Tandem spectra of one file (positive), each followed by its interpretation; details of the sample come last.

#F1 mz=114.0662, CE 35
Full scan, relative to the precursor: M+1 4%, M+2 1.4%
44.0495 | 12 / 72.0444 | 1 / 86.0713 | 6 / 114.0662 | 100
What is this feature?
Likely formula C4H7N3O ([M+H]+, ion C4H8N3O+). Eluted at 1.2 min.
Chance of each structure for C4H7N3O [M+H]+: Creatinine, CN1CC(=O)NC1=N (0.18); other (0.82)
Assigned peaks: 114.0662: precursor; 86.0713: C3H8N3+ (loss of CO); 72.0444: C3H6NO+ (loss of CH2N2); 44.0495: C2H6N+ (loss of C2H2N2O)

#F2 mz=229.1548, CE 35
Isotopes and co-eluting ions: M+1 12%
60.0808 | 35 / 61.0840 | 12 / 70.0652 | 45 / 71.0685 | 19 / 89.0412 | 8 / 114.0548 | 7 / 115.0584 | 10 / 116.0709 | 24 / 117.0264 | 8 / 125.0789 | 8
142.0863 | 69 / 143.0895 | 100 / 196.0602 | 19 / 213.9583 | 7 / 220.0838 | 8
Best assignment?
Ion formula C11H21N2O3+; adduct and structure open. Likely class: Carboxylic acids and derivatives. Eluted at 1.2 min.
Assigned peaks: 142.0863: C7H12NO2+ (loss of C4H9NO); 116.0709: C5H10NO2+; 114.0548: C5H8NO2+; 70.0652: C4H8N+; 60.0808: C3H10N+

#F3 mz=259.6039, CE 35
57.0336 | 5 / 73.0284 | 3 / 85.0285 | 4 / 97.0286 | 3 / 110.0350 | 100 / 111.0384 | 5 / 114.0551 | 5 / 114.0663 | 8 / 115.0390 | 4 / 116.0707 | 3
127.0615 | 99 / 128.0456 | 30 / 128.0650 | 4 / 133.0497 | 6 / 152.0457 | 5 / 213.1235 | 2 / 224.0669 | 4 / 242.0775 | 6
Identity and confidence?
Formula: undetermined. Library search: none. Eluted at 1.2 min.

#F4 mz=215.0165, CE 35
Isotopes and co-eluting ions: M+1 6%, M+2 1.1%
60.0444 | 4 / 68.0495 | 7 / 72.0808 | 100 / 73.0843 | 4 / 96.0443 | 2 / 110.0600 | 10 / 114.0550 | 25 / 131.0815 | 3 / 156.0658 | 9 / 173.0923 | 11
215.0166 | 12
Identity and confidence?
Best ion formula, uncertain: C6H8NaO7+. A better scan would help confirm this. Much of the strong signal is not assigned to this ion. Eluted at 1.2 min.

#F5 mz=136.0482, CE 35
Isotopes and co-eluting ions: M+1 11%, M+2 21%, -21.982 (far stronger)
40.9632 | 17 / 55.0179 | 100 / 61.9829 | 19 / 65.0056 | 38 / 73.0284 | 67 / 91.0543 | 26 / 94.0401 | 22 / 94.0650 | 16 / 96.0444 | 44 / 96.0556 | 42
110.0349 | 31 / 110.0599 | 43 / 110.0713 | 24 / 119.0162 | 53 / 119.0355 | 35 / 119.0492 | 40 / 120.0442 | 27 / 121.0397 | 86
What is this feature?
Ion formula C4H7N3NaO+; adduct and structure open. Another ion of the same compound would help confirm this. Much of the strong signal is not assigned to this ion. Eluted at 1.2 min.

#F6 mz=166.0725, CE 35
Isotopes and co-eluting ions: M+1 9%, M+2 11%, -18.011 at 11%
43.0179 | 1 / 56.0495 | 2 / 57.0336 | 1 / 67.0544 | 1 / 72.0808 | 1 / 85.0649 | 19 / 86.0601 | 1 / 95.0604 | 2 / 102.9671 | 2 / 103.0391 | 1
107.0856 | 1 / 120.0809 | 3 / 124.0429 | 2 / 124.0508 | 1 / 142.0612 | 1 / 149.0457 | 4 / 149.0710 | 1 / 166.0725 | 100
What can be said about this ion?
Likely formula C6H7N5O ([M+H]+, ion C6H8N5O+). Eluted at 1.2 min.

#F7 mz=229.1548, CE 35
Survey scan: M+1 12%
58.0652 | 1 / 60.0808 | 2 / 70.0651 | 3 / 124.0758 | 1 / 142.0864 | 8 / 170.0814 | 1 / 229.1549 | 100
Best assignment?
[M]+ of C11H21N2O3, probably Tmap, CC(C(=O)N1CCCC1C(=O)[O-])[N+](C)(C)C. Eluted at 1.2 min.
Chance of each structure for C11H20N2O3 [M]+: Tmap, CC(C(=O)N1CCCC1C(=O)[O-])[N+](C)(C)C (0.71); other (0.29)
Assigned peaks: 229.1549: precursor; 170.0814: C8H12NO3+ (loss of C3H9N); 142.0864: C7H12NO2+ (loss of C4H9NO); 124.0758: C7H10NO+; 70.0651: C4H8N+ pyrrolinium (proline/pyrrolidine immonium); 60.0808: C3H10N+ protonated trimethylamine; 58.0652: C3H8N+

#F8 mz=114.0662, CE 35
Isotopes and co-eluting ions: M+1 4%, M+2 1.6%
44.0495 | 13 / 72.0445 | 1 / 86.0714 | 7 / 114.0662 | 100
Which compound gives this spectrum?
Likely formula C4H7N3O ([M+H]+, ion C4H8N3O+). Eluted at 1.2 min.
Chance of each structure for C4H7N3O [M+H]+: Creatinine, CN1CC(=O)NC1=N (0.18); other (0.82)
Assigned peaks: 114.0662: precursor; 86.0714: C3H8N3+ (loss of CO); 72.0445: C3H6NO+ (loss of CH2N2); 44.0495: C2H6N+ (loss of C2H2N2O)

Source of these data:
MS platform: Thermo Orbitrap Exploris 480
This injection: run type: pooled QC; sample source: Solvent Mixture; material: Urine
Study: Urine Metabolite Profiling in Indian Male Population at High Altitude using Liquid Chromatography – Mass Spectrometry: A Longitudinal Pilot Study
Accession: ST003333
